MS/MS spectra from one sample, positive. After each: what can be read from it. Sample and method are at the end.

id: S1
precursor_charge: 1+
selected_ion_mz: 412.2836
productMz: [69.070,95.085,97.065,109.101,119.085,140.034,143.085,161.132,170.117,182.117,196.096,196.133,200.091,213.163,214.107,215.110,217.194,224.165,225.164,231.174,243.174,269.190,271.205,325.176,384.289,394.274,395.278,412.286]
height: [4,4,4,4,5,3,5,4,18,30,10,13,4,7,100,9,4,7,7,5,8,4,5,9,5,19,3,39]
The ion is C26H38NO3+. Elutes at 6.9 min.

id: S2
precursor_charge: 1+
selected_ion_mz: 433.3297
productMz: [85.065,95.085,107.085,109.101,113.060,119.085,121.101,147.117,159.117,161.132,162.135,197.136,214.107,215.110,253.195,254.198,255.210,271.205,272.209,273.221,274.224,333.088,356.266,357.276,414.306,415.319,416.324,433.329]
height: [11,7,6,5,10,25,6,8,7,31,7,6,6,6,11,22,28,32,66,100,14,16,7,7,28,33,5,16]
annotation: ["C5H9O+","C7H11+","C8H11+","C8H13+","C6H9O2+","C9H11+",null,"C11H15+","C12H15+","C12H17+",null,null,null,null,null,null,"C19H27+","C19H27O+",null,"C19H29O+",null,null,null,null,null,"C27H43O3+ loss of H2O",null,"C27H45O4+ (precursor)"]
Tentative composition C27H45O4+. Another ion of the same compound would help confirm this. Elutes at 6.9 min.

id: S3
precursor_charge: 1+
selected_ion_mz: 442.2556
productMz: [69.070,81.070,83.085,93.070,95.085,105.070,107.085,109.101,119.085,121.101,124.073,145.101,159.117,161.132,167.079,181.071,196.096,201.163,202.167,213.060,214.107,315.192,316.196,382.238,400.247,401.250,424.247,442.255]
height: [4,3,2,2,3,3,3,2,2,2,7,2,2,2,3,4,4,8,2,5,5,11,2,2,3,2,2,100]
annotation: ["C5H9+","C6H9+","C6H11+","C7H9+","C7H11+","C8H9+","C8H11+","C8H13+","C9H11+",null,"C5H11NNaO+","C11H13+","C12H15+","C12H17+",null,null,"C10H14NO3+","C15H21+",null,null,"C10H16NO4+","C18H28NaO3+",null,"C24H32NO3+ loss of H5NaO2","C24H34NO4+ loss of H3NaO",null,"C24H35NNaO4+ loss of H2O","C24H37NNaO5+ (precursor)"]
Tentative composition C24H37NNaO5+. Elutes at 7.0 min.

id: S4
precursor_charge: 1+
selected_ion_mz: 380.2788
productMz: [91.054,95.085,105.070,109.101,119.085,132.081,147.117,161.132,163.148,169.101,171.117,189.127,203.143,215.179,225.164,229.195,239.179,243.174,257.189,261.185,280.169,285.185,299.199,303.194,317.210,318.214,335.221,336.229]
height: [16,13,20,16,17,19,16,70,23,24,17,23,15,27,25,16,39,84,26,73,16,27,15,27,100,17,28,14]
annotation: ["C7H7+","C7H11+","C8H9+","C8H13+","C9H11+",null,"C11H15+","C12H17+","C12H19+","C13H13+","C13H15+","C13H17O+","C14H19O+","C16H23+",null,"C17H25+",null,null,null,"C17H25O2+",null,"C19H25O2+ loss of C3H13NO2","C20H27O2+ loss of C2H11NO2","C19H27O3+ loss of C3H11NO","C20H29O3+ loss of C2H9NO",null,"C20H31O4+ loss of C2H7N","C20H32O4+•"]
Tentative composition C22H38NO4+. Elutes at 6.9 min.
Structure candidates for C22H34O4 [M+NH4]+, most likely first: Linearol, C=C1CC23CC1CCC2C1(C)CCC(O)C(C)(COC(C)=O)C1CC3O: 0.14; Annosquamosin A (terpene), CC(=O)OCC1(O)CC23CCC4C(C)(C=O)CCCC4(C)C2CCC1C3: 0.07; something else: 0.79

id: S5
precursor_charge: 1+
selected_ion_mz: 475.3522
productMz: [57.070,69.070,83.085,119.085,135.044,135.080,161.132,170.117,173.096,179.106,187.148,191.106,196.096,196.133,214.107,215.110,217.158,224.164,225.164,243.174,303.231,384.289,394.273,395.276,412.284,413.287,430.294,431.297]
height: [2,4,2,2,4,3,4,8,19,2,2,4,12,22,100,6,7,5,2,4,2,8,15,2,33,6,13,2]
Precursor loses C2H7N to 430.294. Candidate ion formulas, none certain: C28H47N2O4+ (92% of fragment height). Top candidate: [M+H]+ of C28H46N2O4. Under C28H47N2O4+: main product ions: 430.294 C26H40NO4+, 412.284 C26H38NO3+, 394.273 C26H36NO2+, 384.289 C25H38NO2+, 224.164 C13H22NO2+, 217.158 C15H21O+, 214.107 C10H16NO4+, 196.133 C11H18NO2+, 196.096 C10H14NO3+, 191.106 C12H15O2+, 173.096 C12H13O+, 170.117 C9H16NO2+, 135.044 C8H7O2+, 69.070 C5H9+. Elutes at 7.0 min.

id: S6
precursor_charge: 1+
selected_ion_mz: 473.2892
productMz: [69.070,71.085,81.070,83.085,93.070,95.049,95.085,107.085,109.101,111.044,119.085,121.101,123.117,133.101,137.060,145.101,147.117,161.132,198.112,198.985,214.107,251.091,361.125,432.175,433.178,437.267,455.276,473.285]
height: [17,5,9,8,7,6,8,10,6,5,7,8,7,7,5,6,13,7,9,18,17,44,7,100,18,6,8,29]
The ion is C28H41O6+. Some main peaks are unassigned, so the spectrum may be mixed. Elutes at 6.9 min.

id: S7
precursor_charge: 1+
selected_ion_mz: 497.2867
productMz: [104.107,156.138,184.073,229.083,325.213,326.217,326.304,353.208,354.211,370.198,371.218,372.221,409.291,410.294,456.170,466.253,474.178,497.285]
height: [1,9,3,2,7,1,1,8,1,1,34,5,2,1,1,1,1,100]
annotation: [null,null,null,"C12H14NaO3+","C20H30NaO2+",null,null,"C21H30NaO3+",null,null,"C21H32NaO4+",null,null,null,null,null,null,"C28H42NaO6+ (precursor)"]
C28H42NaO6+; most likely C28H42O6 as [M+Na]+. No structure assigned. Class: Prenol lipids. Elutes at 6.9 min.

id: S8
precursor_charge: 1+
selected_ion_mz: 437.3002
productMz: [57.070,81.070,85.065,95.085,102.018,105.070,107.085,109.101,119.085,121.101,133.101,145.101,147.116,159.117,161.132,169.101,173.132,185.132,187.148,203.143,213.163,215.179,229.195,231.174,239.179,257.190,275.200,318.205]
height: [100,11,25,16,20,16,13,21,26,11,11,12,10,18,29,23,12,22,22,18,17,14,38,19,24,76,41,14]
annotation: ["C4H9+","C6H9+","C5H9O+","C7H11+","C3H4NO3+","C8H9+","C8H11+","C8H13+","C9H11+",null,"C10H13+","C11H13+","C11H15+","C12H15+","C12H17+","C13H13+","C13H17+","C14H17+","C14H19+","C14H19O+","C16H21+","C16H23+","C17H25+","C16H23O+","C18H23+","C18H25O+","C18H27O2+","C19H28NO3+"]
C24H41N2O5+; most likely C24H37NO5 as [M+NH4]+. No structure assigned. Elutes at 7.0 min.

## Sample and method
Organism or sample type: Alternaria
MS platform: Q Exactive
Preparation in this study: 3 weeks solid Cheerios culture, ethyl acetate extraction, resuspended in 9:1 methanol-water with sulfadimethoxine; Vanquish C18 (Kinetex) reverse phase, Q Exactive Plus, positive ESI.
Time: 3 weeks
Method: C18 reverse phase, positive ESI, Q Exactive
Material: fungal culture extract
Extract: ethyl acetate
Project: Chemical and Genetic Fungal Diversity
Accession: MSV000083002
